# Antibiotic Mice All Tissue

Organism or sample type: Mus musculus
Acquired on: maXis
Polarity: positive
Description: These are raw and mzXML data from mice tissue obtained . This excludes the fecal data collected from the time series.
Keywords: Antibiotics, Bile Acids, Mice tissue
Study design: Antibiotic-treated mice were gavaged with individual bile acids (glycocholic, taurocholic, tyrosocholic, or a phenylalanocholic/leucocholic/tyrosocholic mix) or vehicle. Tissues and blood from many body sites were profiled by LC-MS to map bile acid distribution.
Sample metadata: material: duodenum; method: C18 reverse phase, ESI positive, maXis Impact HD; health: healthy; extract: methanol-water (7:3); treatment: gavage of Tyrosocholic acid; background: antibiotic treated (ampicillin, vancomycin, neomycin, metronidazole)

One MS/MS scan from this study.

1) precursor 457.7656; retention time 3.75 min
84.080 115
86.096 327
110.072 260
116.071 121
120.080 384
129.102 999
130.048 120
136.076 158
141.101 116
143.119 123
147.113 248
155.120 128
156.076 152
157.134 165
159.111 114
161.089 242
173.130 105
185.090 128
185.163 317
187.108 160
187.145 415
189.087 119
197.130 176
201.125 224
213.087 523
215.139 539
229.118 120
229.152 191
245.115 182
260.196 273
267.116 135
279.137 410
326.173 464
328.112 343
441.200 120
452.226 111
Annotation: Fragments with one fitting formula: 157.134 C8H17N2O+, 136.076 C8H10NO+, 116.071 C5H10NO2+, 86.096 C5H12N+, 84.080 C5H10N+. Commonly read as 136.076 (tyrosine immonium), 86.096 (leucine or isoleucine immonium), though other structures fit.
